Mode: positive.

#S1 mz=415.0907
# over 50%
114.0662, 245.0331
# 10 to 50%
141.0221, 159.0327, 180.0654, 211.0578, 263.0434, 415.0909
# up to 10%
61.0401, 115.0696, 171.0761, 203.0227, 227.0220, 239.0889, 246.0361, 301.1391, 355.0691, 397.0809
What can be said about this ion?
Likely metal adduct ion. Observed at 55 s.

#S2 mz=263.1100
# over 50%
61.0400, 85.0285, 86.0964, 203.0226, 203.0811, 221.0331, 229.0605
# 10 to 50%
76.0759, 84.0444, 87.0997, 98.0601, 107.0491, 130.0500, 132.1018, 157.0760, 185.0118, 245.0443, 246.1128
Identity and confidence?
Fragments with one fitting formula: 132.1018 C6H14NO2+, 130.0500 C5H8NO3+, 107.0491 C7H7O+, 98.0601 C5H8NO+, 86.0964 C5H12N+, 85.0285 C4H5O2+, 84.0444 C4H6NO+, 76.0759 C3H10NO+. Often a marker: 86.0964 (leucine or isoleucine immonium), 84.0444 (glutamate or glutamine fragment); isomers are possible. No confident formula. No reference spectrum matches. Observed at 43 s.

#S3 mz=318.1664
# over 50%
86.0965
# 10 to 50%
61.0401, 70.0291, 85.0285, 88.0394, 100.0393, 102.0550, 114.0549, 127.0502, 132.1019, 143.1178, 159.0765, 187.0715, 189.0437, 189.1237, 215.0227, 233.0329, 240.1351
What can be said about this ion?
Ion C13H24N3O6+, likely [M+H]+ of C13H23N3O6; structure open. This scan alone may not settle the call. Observed at 71 s.
Annotated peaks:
70.0291: C3H4NO+
85.0285: C4H5O2+
86.0965: C5H12N+
88.0394: C3H6NO2+
100.0393: C4H6NO2+
102.0550: C4H8NO2+
114.0549: C5H8NO2+
127.0502: C5H7N2O2+ (C8H17NO4 lost)
132.1019: C6H14NO2+ (C7H10N2O4 lost)
143.1178: C7H15N2O+ (C6H9NO5 lost)
159.0765: C6H11N2O3+ (C7H13NO3 lost)
187.0715: C7H11N2O4+ (C6H13NO2 lost)
189.1237: C8H17N2O3+ (C5H7NO3 lost)
240.1351: C11H18N3O3+ (C2H6O3 lost)

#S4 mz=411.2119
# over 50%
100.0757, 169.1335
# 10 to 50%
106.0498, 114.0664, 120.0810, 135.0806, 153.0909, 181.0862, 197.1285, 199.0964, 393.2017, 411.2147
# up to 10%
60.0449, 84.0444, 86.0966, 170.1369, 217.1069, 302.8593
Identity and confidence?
Neutral losses: H2O to 393.2017. Tentative formulas, best first: C20H31N2O7+ (91% of fragment height). Top candidate: [M+H]+ of C20H30N2O7. Assuming C20H31N2O7+: fragments: 393.2017 C20H29N2O6+, 199.0964 C10H15O4+, 197.1285 C10H17N2O2+, 181.0862 C10H13O3+, 169.1335 C9H17N2O+, 153.0909 C9H13O2+, 135.0806 C9H11O+, 120.0810 C8H10N+, 106.0498 C3H8NO3+, 100.0757 C5H10NO+, 86.0966 C5H12N+. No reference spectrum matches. Observed at 68 s.

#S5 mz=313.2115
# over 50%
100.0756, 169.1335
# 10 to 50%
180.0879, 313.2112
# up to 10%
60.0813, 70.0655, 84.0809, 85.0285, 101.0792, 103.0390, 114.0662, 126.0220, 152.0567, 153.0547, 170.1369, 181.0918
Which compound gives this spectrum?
Fragments with one fitting formula: 169.1335 C9H17N2O+, 100.0756 C5H10NO+, 85.0285 C4H5O2+, 70.0655 C4H8N+. Tentative formulas, best first: C16H29N2O4+ (70% of fragment height). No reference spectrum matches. Observed at 51 s.

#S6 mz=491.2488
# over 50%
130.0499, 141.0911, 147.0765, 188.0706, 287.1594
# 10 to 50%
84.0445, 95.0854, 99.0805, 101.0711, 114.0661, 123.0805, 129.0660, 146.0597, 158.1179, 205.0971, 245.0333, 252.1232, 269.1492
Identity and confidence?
Ion C24H35N4O7+, likely [M+H]+ of C24H34N4O7; structure open. Observed at 59 s.
Annotated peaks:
84.0445: C4H6NO+
95.0854: C7H11+
99.0805: C6H11O+
101.0711: C4H9N2O+
114.0661: C4H8N3O+
123.0805: C8H11O+
129.0660: C5H9N2O2+
130.0499: C5H8NO3+
141.0911: C8H13O2+
146.0597: C9H8NO+
147.0765: C5H11N2O3+
158.1179: C8H16NO2+
188.0706: C11H10NO2+
205.0971: C11H13N2O2+
252.1232: C13H18NO4+
269.1492: C13H21N2O4+
287.1594: C13H23N2O5+

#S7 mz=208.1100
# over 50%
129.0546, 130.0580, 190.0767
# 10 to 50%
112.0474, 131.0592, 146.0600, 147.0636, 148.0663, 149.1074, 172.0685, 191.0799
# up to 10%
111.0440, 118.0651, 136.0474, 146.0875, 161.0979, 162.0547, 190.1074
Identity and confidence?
Fragments with one fitting formula: 149.1074 C9H13N2+, 129.0546 C6H9O3+, 111.0440 C6H7O2+. No confident formula. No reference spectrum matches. Observed at 51 s.

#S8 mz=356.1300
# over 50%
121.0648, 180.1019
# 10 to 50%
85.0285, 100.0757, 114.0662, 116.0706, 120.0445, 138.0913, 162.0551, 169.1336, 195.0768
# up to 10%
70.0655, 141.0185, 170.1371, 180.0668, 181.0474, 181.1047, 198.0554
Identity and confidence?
Fragments with one fitting formula: 141.0185 C6H5O4+, 138.0913 C8H12NO+, 121.0648 C8H9O+, 116.0706 C5H10NO2+, 114.0662 C4H8N3O+, 100.0757 C5H10NO+, 85.0285 C4H5O2+. No confident formula. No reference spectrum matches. Observed at 44 s.

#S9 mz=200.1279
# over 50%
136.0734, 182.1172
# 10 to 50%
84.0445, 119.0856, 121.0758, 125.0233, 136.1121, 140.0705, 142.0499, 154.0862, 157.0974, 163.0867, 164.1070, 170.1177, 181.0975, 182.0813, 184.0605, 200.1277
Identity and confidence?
Best ion formula, uncertain: C10H18NO3+. Observed at 32 s.
Annotated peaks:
84.0445: C4H6NO+ (C6H12O2 lost)
119.0856: C9H11+ (CH7NO3 lost)
136.1121: C9H14N+ (CH2O2 + H2O lost)
140.0705: C7H10NO2+ (C3H8O lost)
142.0499: C6H8NO3+ (C4H10 lost)
154.0862: C8H12NO2+ (C2H6O lost)
164.1070: C10H14NO+ (2 H2O lost)
170.1177: C9H16NO2+ (CH2O lost)
182.1172: C10H16NO2+ (H2O lost)
200.1277: C10H18NO3+ (precursor)

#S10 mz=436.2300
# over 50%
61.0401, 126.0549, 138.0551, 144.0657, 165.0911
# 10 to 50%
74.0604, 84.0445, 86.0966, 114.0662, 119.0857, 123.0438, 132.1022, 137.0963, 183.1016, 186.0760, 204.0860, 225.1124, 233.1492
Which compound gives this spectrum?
Fragments with one fitting formula: 144.0657 C6H10NO3+, 138.0551 C7H8NO2+, 137.0963 C9H13O+, 132.1022 C6H14NO2+, 126.0549 C6H8NO2+, 119.0857 C9H11+, 86.0966 C5H12N+, 84.0445 C4H6NO+, 74.0604 C3H8NO+. Often a marker: 86.0966 (leucine or isoleucine immonium), 84.0445 (glutamate or glutamine fragment); isomers are possible. No confident formula. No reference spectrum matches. Observed at 45 s.

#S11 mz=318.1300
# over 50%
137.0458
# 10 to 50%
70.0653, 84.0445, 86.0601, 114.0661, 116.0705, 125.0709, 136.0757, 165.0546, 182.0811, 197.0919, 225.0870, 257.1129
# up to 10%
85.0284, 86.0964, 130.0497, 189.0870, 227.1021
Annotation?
Ion C12H20N3O7+, likely [M+H]+ of C12H19N3O7; structure open. This scan alone may not settle the call. Observed at 21 s.
Annotated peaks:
70.0653: C4H8N+
84.0445: C4H6NO+
85.0284: C4H5O2+
86.0601: C4H8NO+
86.0964: C5H12N+
114.0661: C4H8N3O+
116.0705: C5H10NO2+
125.0709: C6H9N2O+ (C6H11NO6 lost)
130.0497: C5H8NO3+ (C7H12N2O4 lost)
136.0757: C8H10NO+ (C4H10N2O6 lost)
165.0546: C9H9O3+ (C3H11N3O4 lost)
182.0811: C9H12NO3+ (C3H8N2O4 lost)
189.0870: C7H13N2O4+ (C5H7NO3 lost)
197.0919: C9H13N2O3+ (C3H7NO4 lost)
225.0870: C10H13N2O4+ (C2H7NO3 lost)
227.1021: C10H15N2O4+ (C2H5NO3 lost)
257.1129: C11H17N2O5+ (CH3NO2 lost)
Structure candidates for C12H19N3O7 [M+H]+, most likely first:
0.16 <small>D</small>-Fructose-<small>L</small>-histidine, O=C(O)C(Cc1cnc[nH]1)NCC(=O)C(O)C(O)C(O)CO
0.10 N-(1-Deoxy-1-fructosyl)histidine, O=C(O)C(Cc1c[nH]cn1)NCC1(O)OC(CO)C(O)C1O
0.04 O=C(O)C(Cc1cnc[nH]1)NCC1(O)OCC(O)C(O)C1O
0.70 not listed

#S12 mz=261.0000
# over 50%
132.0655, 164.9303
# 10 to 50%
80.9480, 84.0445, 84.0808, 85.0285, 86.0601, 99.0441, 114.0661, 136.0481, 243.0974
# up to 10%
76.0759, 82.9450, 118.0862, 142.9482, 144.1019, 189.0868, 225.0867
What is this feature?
No confident formula. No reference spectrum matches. Observed at 15 s.

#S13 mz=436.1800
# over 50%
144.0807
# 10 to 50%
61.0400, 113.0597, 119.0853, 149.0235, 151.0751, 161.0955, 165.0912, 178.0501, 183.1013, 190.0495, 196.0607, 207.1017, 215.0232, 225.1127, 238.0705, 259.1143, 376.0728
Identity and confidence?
Best ion formula, uncertain: C18H30NO11+. This scan alone may not settle the call. Observed at 74 s.
Annotated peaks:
113.0597: C6H9O2+
119.0853: C9H11+
149.0235: C8H5O3+
151.0751: C9H11O2+
161.0955: C11H13O+
165.0912: C10H13O2+
178.0501: C9H8NO3+
183.1013: C10H15O3+
190.0495: C10H8NO3+
196.0607: C9H10NO4+
207.1017: C12H15O3+
225.1127: C12H17O4+
238.0705: C11H12NO5+ (C7H18O6 lost)

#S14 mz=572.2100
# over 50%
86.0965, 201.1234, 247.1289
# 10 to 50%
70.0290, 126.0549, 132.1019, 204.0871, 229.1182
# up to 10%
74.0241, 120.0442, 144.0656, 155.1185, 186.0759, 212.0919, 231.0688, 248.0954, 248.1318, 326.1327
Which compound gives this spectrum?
Fragments with one fitting formula: 155.1185 C8H15N2O+, 144.0656 C6H10NO3+, 132.1019 C6H14NO2+, 126.0549 C6H8NO2+, 86.0965 C5H12N+, 74.0241 C2H4NO2+, 70.0290 C3H4NO+. Often a marker: 86.0965 (leucine or isoleucine immonium); isomers are possible. No confident formula. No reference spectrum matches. Observed at 44 s.

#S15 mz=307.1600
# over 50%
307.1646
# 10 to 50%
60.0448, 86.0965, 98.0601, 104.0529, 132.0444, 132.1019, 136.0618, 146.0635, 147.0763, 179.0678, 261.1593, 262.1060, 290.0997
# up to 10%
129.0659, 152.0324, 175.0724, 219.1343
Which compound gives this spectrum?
Fragments with one fitting formula: 147.0763 C5H11N2O3+, 132.1019 C6H14NO2+, 129.0659 C5H9N2O2+, 98.0601 C5H8NO+, 86.0965 C5H12N+, 60.0448 C2H6NO+. Often a marker: 86.0965 (leucine or isoleucine immonium); isomers are possible. No confident formula. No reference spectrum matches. Observed at 44 s.

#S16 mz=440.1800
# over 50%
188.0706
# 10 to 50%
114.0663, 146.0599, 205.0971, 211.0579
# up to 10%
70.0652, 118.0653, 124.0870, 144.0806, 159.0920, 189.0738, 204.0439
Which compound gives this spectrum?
Tentative formulas, best first: C23H26N3O6+ (91% of fragment height). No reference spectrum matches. Observed at 55 s.

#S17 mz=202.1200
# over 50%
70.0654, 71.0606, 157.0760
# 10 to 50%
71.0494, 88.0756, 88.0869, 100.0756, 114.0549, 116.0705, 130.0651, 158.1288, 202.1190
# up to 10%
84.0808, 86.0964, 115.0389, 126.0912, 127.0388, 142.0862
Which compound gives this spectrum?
Ion C8H16N3O3+, likely [M+H]+ of C8H15N3O3; structure open. Observed at 23 s.
Annotated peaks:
70.0654: C4H8N+ (C4H8N2O3 lost)
71.0494: C4H7O+ (C4H9N3O2 lost)
71.0606: C3H7N2+ (C5H9NO3 lost)
84.0808: C5H10N+ (C3H6N2O3 lost)
86.0964: C5H12N+ (C3H4N2O3 lost)
88.0756: C4H10NO+ (C4H6N2O2 lost)
88.0869: C3H10N3+ (C5H6O3 lost)
100.0756: C5H10NO+ (C3H6N2O2 lost)
114.0549: C5H8NO2+ (C3H8N2O lost)
115.0389: C5H7O3+ (C3H9N3 lost)
116.0705: C5H10NO2+ (C3H6N2O lost)
126.0912: C7H12NO+ (CH4N2O2 lost)
127.0388: C6H7O3+ (C2H9N3 lost)
142.0862: C7H12NO2+ (CH4N2O lost)
158.1288: C7H16N3O+ (CO2 lost)
202.1190: C8H16N3O3+ (precursor)

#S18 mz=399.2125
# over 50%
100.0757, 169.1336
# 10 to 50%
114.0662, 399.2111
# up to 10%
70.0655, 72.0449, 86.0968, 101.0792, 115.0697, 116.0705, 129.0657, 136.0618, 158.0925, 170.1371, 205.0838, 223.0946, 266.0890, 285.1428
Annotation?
Fragments with one fitting formula: 169.1336 C9H17N2O+, 114.0662 C4H8N3O+, 100.0757 C5H10NO+. No confident formula. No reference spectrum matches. Observed at 45 s.

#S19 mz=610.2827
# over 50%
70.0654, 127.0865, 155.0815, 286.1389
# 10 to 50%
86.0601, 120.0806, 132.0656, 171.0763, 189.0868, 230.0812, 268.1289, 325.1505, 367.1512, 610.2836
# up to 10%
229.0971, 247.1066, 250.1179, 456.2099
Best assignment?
Tentatively NCC(=O)N1CCCC1C(=O)N1CC(O)CC1C(=O)NCC(=O)N1CCCC1C(=O)N1CC(O)CC1C(=O)NCC(=O)O or a related isomer (C26H39N7O10, [M+H]+). Likely class: Carboxylic acids and derivatives. Observed at 28 s.
Annotated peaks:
70.0654: C4H8N+
86.0601: C4H8NO+
120.0806: C8H10N+
127.0865: C6H11N2O+
132.0656: C5H10NO3+
155.0815: C7H11N2O2+
171.0763: C7H11N2O3+
189.0868: C7H13N2O4+
229.0971: C13H13N2O2+
230.0812: C13H12NO3+
247.1066: C13H15N2O3+
250.1179: C12H16N3O3+
268.1289: C12H18N3O4+
286.1389: C12H20N3O5+
367.1512: C17H23N2O7+
610.2836: C26H40N7O10+ (precursor)
Structure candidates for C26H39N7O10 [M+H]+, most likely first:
0.52 NCC(=O)N1CCCC1C(=O)N1CC(O)CC1C(=O)NCC(=O)N1CCCC1C(=O)N1CC(O)CC1C(=O)NCC(=O)O
0.48 not listed

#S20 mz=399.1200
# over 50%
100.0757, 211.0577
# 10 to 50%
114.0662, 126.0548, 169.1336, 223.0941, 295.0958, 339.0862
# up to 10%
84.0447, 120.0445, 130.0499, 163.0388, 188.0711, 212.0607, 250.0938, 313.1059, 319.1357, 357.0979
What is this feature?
Fragments with one fitting formula: 169.1336 C9H17N2O+, 126.0548 C6H8NO2+, 100.0757 C5H10NO+, 84.0447 C4H6NO+. No confident formula. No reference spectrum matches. Observed at 58 s.

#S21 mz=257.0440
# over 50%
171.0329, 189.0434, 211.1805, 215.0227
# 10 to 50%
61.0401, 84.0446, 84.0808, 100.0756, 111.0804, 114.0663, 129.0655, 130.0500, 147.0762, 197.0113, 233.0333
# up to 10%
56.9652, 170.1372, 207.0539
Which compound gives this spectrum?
Fragments with one fitting formula: 147.0762 C5H11N2O3+, 130.0500 C5H8NO3+, 129.0655 C5H9N2O2+, 100.0756 C5H10NO+, 84.0446 C4H6NO+. No confident formula. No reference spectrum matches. Observed at 70 s.

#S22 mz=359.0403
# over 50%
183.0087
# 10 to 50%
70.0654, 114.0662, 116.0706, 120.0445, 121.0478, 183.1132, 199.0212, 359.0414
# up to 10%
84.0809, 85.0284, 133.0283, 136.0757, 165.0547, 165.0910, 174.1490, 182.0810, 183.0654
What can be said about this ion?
Neutral losses: C6H8O6 to 183.0087. Fragments with one fitting formula: 136.0757 C8H10NO+, 116.0706 C5H10NO2+, 114.0662 C4H8N3O+, 85.0284 C4H5O2+, 70.0654 C4H8N+. No confident formula. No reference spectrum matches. Observed at 38 s.

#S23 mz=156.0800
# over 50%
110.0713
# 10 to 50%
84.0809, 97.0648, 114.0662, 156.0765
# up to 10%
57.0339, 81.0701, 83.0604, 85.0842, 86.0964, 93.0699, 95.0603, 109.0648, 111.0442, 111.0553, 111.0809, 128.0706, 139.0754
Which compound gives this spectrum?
Fragments with one fitting formula: 111.0809 C7H11O+, 109.0648 C7H9O+, 97.0648 C6H9O+, 93.0699 C7H9+, 81.0701 C6H9+. No confident formula. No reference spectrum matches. Observed at 44 s.

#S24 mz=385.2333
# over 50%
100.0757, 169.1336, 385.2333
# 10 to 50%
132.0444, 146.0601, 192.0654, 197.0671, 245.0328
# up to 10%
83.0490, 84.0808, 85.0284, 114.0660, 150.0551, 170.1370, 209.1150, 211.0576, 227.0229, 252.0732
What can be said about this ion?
Fragments with one fitting formula: 169.1336 C9H17N2O+, 114.0660 C4H8N3O+, 100.0757 C5H10NO+. No confident formula. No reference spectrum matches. Observed at 47 s.

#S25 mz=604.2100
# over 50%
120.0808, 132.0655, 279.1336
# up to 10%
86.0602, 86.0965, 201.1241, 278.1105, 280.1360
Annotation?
Fragments with one fitting formula: 132.0655 C5H10NO3+, 120.0808 C8H10N+, 86.0602 C4H8NO+. Often a marker: 120.0808 (phenylalanine immonium); isomers are possible. No confident formula. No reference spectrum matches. Observed at 44 s.

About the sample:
Sample origin: Homo sapiens
Acquired on: Q Exactive
Preparation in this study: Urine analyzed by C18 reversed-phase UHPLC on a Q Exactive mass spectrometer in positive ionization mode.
Material: urine
Method: C18 RP-UHPLC positive mode, Q Exactive
Clinical group: healthy
Dataset: SEED Grants - - Urine
